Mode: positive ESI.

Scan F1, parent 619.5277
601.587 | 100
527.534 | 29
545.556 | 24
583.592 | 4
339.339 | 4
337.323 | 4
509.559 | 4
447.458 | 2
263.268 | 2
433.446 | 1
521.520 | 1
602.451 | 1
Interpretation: Ion formula probably C39H71O5+. This scan alone may not settle the call. Some main peaks are unassigned, so the spectrum may be mixed. Elutes at 22.6 min.

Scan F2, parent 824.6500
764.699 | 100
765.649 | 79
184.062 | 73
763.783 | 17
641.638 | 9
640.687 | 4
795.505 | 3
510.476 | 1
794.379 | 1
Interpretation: Ion formula probably C48H91NO7P+. This scan alone may not settle the call. Elutes at 22.7 min.

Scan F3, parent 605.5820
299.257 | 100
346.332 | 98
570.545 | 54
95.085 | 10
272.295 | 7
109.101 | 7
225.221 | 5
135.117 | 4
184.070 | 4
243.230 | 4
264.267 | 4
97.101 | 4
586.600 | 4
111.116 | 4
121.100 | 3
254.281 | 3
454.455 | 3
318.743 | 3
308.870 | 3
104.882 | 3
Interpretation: Reads as inorganic or metal-containing ion. This scan alone may not settle the call. Elutes at 22.7 min.

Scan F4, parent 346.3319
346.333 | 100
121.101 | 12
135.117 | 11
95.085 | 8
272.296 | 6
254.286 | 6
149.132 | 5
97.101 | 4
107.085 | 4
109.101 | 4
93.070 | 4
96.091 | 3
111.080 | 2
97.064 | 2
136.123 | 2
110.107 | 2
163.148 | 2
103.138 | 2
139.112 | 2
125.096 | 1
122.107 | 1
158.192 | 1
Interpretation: Ranked ion formulas (unconfirmed): C20H44NO3+ (score 0.15, explains 69%). Fragments with one fitting formula: 135.117 C10H15+, 121.101 C9H13+, 111.080 C7H11O+, 109.101 C8H13+, 107.085 C8H11+, 97.101 C7H13+, 95.085 C7H11+, 93.070 C7H9+. Elutes at 22.8 min.

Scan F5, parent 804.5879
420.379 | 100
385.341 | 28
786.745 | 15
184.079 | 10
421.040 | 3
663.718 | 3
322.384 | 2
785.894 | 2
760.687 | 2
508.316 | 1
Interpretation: Ion formula C47H83NO7P+; adduct and structure open. This scan alone may not settle the call. Elutes at 22.8 min.

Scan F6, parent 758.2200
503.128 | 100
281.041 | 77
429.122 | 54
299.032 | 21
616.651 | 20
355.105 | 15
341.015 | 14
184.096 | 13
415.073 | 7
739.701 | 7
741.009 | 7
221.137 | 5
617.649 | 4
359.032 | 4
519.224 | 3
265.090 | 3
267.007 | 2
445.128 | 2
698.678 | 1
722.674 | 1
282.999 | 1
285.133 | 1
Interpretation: Reads as siloxane background ion. This scan alone may not settle the call. Elutes at 22.9 min.

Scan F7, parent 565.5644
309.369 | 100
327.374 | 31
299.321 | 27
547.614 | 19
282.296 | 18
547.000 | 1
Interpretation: Ion formula C36H73N2O2+; adduct and structure open. This scan alone may not settle the call. Some main peaks are unassigned, so the spectrum may be mixed. Elutes at 22.9 min.

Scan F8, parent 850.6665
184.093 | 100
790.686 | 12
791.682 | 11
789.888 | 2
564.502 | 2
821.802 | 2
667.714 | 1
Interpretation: Ion formula C50H93NO7P+; adduct and structure open. This scan alone may not settle the call. Elutes at 23.1 min.

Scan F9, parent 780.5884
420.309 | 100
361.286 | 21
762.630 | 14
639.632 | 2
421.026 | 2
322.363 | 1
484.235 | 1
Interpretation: A weak lead: PE 40:3, C45H84NO8P, [M+H-H2O]+. This scan alone may not settle the call. Elutes at 23.1 min.

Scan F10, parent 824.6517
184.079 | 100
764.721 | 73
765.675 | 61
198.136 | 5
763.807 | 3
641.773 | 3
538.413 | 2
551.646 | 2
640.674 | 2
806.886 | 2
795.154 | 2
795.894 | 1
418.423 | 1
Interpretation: Ion formula C48H91NO7P+; adduct and structure open. This scan alone may not settle the call. Some main peaks are unassigned, so the spectrum may be mixed. Elutes at 23.1 min.

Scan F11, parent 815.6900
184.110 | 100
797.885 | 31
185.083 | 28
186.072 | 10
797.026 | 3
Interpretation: Ion formula probably C47H94N2O6P+. The selected precursor is its M+2 isotope peak. Elutes at 23.2 min.

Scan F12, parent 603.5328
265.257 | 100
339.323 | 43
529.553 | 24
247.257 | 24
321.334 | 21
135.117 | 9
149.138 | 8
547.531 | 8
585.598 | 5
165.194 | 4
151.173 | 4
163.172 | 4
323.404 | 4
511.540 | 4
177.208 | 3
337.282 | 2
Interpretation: Ion formula C39H71O4+; adduct and structure open. This scan alone may not settle the call. Elutes at 23.4 min.

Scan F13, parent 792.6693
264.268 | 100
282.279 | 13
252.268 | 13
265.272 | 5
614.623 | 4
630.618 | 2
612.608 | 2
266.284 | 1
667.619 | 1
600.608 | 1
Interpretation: Probably HexCer 42:2;O2, C48H91NO8, as [M+H-H2O]+. Elutes at 23.5 min.

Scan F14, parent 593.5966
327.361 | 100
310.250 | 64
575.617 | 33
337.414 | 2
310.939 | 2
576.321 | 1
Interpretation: Ion C38H77N2O2+, likely [M+H]+ of C38H76N2O2; structure open. This scan alone may not settle the call. Elutes at 24.0 min.
Candidates for C38H76N2O2 [M+H]+, with the chance of each: CCCCCCCCCCCCCCCCCC(=O)NCCNC(=O)CCCCCCCCCCCCCCCCC (32%); CC(C)CCCCCCCCCCCCCCC(=O)NCCNC(=O)CCCCCCCCCCCCCCC(C)C (5%); other (63%)

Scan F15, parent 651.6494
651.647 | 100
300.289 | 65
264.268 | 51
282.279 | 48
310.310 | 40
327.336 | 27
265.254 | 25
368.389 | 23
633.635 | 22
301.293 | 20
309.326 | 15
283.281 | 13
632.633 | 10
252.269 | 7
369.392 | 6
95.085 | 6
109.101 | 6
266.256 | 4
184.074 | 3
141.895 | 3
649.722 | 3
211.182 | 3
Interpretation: Reads as inorganic or metal-containing ion. This scan alone may not settle the call. Elutes at 24.0 min.

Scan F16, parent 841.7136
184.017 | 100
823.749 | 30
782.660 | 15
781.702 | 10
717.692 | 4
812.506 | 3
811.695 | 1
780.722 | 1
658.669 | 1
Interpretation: Ion formula probably C49H98N2O6P+. This scan alone may not settle the call. Elutes at 24.2 min.

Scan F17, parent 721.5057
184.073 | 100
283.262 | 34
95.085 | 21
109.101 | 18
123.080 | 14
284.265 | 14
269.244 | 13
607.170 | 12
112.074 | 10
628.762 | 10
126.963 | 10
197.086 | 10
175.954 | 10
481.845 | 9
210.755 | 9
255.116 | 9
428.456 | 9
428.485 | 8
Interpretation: Fragments with one fitting formula: 123.080 C8H11O+, 109.101 C8H13+, 95.085 C7H11+. Elutes at 24.2 min.

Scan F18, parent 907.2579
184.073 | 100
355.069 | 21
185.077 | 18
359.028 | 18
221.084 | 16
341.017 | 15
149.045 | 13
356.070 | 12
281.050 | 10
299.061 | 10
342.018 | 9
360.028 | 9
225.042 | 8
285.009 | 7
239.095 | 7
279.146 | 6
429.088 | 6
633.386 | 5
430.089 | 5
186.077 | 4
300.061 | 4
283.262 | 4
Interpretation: Reads as siloxane background ion. Elutes at 24.2 min.

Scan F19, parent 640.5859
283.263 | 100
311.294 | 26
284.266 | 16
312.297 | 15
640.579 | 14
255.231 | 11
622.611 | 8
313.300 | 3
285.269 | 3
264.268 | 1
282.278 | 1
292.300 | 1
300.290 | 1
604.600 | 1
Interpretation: Ion formula probably C39H78NO5+. Elutes at 24.4 min.

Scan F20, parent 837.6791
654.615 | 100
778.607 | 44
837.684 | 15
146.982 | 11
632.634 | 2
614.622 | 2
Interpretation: Probably SM 42:1;O2, C47H95N2O6P, as [M+Na]+. Elutes at 24.5 min.

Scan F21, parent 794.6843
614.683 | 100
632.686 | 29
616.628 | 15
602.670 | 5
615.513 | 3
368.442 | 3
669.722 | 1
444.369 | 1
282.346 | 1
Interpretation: Ion formula probably C48H92NO7+. This scan alone may not settle the call. Elutes at 24.5 min.

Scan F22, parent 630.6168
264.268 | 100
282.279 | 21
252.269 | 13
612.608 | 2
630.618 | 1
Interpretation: A weak lead: Cer 42:2;O2, C42H81NO3, [M+H-H2O]+. Elutes at 24.5 min.

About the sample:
Organism: Homo sapiens
Mass spectrometer: LTQ Velos ETD
Method: LC-MS/MS lipidomics, positive mode
Material: blood plasma
Data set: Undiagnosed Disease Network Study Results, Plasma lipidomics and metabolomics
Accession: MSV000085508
